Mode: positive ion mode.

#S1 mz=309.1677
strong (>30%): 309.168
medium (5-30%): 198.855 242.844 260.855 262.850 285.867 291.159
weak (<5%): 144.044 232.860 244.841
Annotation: Unknown. It comes off at 6.1 min.

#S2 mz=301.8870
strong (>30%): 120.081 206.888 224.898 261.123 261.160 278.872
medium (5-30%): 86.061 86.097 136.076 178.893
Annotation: Fragments with one fitting formula: 86.097 C5H12N+, 86.061 C4H8NO+. It comes off at 9.0 min.

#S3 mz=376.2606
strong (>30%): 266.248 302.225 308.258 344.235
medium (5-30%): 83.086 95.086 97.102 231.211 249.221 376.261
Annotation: Losses from the precursor: CH4O to 344.235. Likely formula C20H38ClNO3 ([M+H]+, ion C20H39ClNO3+). (p = 0.85). It comes off at 7.7 min.

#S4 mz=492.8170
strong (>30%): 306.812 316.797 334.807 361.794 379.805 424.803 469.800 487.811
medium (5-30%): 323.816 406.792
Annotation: Reads as inorganic or metal-containing ion. (p = 0.80). It comes off at 8.3 min.

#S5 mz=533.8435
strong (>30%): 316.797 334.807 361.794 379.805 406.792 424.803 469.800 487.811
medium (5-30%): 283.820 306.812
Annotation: Reads as inorganic or metal-containing ion. (p = 0.80). It comes off at 8.2 min.

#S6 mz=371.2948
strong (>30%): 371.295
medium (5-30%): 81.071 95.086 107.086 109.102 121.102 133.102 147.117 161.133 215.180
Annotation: Likely Methyl Deoxycholate, COC(=O)CCC(C)C1CCC2C3CCC4CC(O)CCC4(C)C3CC(O)C12C or a close isomer (C25H42O4, [M+H-2H2O]+). Class: Steroids and steroid derivatives. (p = 0.81). It comes off at 6.8 min.
Candidates, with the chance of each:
Methyl Deoxycholate, COC(=O)CCC(C)C1CCC2C3CCC4CC(O)CCC4(C)C3CC(O)C12C as [M+H-2H2O]+ 47%
COC(=O)CCC(C)C1CCC2C3C(O)CC4CC(O)CCC4(C)C3CCC12C as [M+H-2H2O]+ 6%
COC(=O)CCC(C)C1CCC2C3CCC4C=CCCC4(C)C3CC(O)C12C as [M+H-H2O]+ 5%
COC(=O)CCC(C)C1CCC2C3CCC4CC(O)CCC4(C)C3C(O)CC12C as [M+H-2H2O]+ 5%
CC(CCC(=O)O)C1(C)CCC2C3C(O)CC4CC(O)CCC4(C)C3CCC21C as [M+H-2H2O]+ 3%
other 34%

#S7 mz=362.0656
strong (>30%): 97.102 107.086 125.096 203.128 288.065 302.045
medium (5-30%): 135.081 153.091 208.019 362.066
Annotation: Reads as iron adduct ion (FeC13H22O8+). (p = 0.52). It comes off at 6.1 min.

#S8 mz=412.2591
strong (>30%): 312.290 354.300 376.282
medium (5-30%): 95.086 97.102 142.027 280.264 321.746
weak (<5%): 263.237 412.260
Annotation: Losses from the precursor: HCl to 376.282. Tentatively Columbamide J, CCCCCCC(Cl)CCCCC=CCCC(=O)N(C)C(CO)COC or a related isomer (C21H40ClNO3, [M+Na]+). (p = 0.58). It comes off at 8.0 min.
Candidates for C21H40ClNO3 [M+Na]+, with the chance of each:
Columbamide J, CCCCCCC(Cl)CCCCC=CCCC(=O)N(C)C(CO)COC 42%
other 58%

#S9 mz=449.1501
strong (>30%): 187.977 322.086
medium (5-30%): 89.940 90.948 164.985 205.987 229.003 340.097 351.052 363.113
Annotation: Formula candidates: C20H25N4O6S+, score 0.10. It comes off at 6.5 min.

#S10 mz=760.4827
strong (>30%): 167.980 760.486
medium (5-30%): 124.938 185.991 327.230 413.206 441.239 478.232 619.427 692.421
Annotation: Losses from the precursor: C5H8 to 692.421. It comes off at 8.6 min.

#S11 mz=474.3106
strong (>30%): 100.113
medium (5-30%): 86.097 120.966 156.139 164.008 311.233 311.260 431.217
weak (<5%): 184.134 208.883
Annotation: Fragments with one fitting formula: 156.139 C9H18NO+, 100.113 C6H14N+, 86.097 C5H12N+. It comes off at 6.3 min.

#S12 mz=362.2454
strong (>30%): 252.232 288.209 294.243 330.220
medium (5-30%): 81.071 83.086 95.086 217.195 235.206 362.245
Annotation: Losses from the precursor: CH4O to 330.220. Fragments with one fitting formula: 95.086 C7H11+, 83.086 C6H11+, 81.071 C6H9+. Formula candidates: C18H37NO4P+, score 0.21. It comes off at 7.5 min.

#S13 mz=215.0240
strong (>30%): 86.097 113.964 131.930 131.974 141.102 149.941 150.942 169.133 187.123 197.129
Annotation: No annotation. It comes off at 9.8 min.

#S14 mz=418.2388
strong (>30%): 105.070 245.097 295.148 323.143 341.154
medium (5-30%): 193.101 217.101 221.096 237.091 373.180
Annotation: Losses from the precursor: C2H7N to 373.180. Fragments with one fitting formula: 105.070 C8H9+. Formula candidates: C27H32NO3+, score 0.52. Top candidate: [M+H]+ of C27H31NO3. It comes off at 6.7 min.

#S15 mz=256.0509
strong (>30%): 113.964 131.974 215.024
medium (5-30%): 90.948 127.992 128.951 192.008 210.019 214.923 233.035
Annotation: Reads as iron adduct ion (FeC9H16N2O3+). (p = 0.86). It comes off at 10.1 min.

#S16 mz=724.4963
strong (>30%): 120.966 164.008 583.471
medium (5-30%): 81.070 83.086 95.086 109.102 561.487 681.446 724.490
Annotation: Fragments with one fitting formula: 109.102 C8H13+, 95.086 C7H11+, 83.086 C6H11+, 81.070 C6H9+. It comes off at 7.5 min.

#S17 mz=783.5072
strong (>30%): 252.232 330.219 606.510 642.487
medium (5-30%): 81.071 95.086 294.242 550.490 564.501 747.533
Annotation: Losses from the precursor: C2H8NO4P to 642.487. Fragments with one fitting formula: 95.086 C7H11+, 81.071 C6H9+. It comes off at 8.8 min.

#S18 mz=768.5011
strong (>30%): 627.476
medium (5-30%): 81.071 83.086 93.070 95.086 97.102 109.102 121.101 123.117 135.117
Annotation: Fragments with one fitting formula: 135.117 C10H15+, 121.101 C9H13+, 109.102 C8H13+, 97.102 C7H13+, 95.086 C7H11+, 93.070 C7H9+, 83.086 C6H11+, 81.071 C6H9+. It comes off at 8.1 min.

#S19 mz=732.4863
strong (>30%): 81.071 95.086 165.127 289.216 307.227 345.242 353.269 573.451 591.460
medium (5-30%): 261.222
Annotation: Fragments with one fitting formula: 165.127 C11H17O+, 95.086 C7H11+, 81.071 C6H9+. It comes off at 8.8 min.

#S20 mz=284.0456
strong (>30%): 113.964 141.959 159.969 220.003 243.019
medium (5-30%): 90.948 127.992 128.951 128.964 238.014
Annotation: Reads as inorganic or metal-containing ion. (p = 0.80). It comes off at 9.8 min.

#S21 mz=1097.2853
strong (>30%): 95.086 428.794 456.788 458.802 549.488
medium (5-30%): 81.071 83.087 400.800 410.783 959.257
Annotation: Fragments with one fitting formula: 95.086 C7H11+, 81.071 C6H9+. It comes off at 8.1 min.

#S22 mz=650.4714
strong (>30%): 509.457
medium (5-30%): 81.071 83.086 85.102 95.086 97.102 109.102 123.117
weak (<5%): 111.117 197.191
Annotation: Fragments with one fitting formula: 123.117 C9H15+, 109.102 C8H13+, 97.102 C7H13+, 95.086 C7H11+, 85.102 C6H13+, 83.086 C6H11+, 81.071 C6H9+. It comes off at 7.4 min.

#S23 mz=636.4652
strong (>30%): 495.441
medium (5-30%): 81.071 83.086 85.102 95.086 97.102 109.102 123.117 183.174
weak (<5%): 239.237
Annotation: Fragments with one fitting formula: 123.117 C9H15+, 109.102 C8H13+, 97.102 C7H13+, 95.086 C7H11+, 83.086 C6H11+, 81.071 C6H9+. Formula candidates: C40H62NO5+, score 0.12. It comes off at 6.6 min.

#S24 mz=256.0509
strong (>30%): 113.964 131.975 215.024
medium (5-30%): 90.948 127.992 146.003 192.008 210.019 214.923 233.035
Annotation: Reads as iron adduct ion (FeC9H16N2O3+). (p = 0.86). It comes off at 9.6 min.

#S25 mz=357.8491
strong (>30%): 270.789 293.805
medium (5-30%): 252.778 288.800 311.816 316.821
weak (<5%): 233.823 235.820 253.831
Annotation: Reads as inorganic or metal-containing ion. (p = 0.80). It comes off at 8.9 min.

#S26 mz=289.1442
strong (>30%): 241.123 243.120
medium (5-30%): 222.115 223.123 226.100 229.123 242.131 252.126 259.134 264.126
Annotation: Reads as calcium adduct ion (CaC11H25N2O4+). (p = 0.53). It comes off at 7.6 min.

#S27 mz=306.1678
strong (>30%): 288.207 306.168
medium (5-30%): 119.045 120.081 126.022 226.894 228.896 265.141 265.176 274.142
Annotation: Losses from the precursor: CH4O to 274.142. Fragments with one fitting formula: 120.081 C8H10N+. Commonly read as 120.081 (phenylalanine immonium), though other structures fit. It comes off at 6.2 min.

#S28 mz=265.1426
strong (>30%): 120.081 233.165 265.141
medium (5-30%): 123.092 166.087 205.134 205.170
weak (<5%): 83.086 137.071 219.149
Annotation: Fragments with one fitting formula: 123.092 C7H11N2+, 120.081 C8H10N+. Commonly read as 120.081 (phenylalanine immonium), though other structures fit. It comes off at 6.0 min.

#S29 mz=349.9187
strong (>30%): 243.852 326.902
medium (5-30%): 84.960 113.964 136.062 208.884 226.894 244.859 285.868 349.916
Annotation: Reads as inorganic or metal-containing ion. (p = 0.80). It comes off at 9.2 min.

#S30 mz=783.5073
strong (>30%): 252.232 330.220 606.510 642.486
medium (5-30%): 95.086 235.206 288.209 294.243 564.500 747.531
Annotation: Losses from the precursor: HCl to 747.531, C2H8NO4P to 642.486. Fragments with one fitting formula: 95.086 C7H11+. It comes off at 8.1 min.

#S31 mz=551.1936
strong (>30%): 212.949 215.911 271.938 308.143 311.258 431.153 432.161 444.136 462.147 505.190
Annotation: Not annotated. It comes off at 6.2 min.

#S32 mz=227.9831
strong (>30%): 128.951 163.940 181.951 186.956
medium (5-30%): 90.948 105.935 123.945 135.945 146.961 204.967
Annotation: Reads as inorganic or metal-containing ion. (p = 0.80). It comes off at 6.3 min.

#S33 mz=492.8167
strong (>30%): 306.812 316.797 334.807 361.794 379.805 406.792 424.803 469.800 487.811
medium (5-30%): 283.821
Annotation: Reads as inorganic or metal-containing ion. (p = 0.80). It comes off at 8.0 min.

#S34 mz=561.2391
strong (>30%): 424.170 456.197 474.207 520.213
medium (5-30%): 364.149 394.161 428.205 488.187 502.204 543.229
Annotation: Losses from the precursor: H2O to 543.229. Formula candidates: C27H37N4O7S+, score 0.09. It comes off at 6.2 min.

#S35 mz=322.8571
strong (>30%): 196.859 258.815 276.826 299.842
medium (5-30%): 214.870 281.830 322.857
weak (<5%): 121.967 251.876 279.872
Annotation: Reads as inorganic or metal-containing ion. (p = 0.80). It comes off at 9.0 min.

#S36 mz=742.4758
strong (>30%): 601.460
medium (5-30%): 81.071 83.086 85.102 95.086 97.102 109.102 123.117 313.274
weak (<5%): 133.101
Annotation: Fragments with one fitting formula: 123.117 C9H15+, 109.102 C8H13+, 97.102 C7H13+, 95.086 C7H11+, 85.102 C6H13+, 83.086 C6H11+, 81.071 C6H9+. It comes off at 8.1 min.

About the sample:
Species: Alteromonas
Acquired on: Q Exactive
Genotype: wild type
Method: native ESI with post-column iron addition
Extract: PPL SPE, acidified to pH 2
Medium: iron-supplemented medium
Project: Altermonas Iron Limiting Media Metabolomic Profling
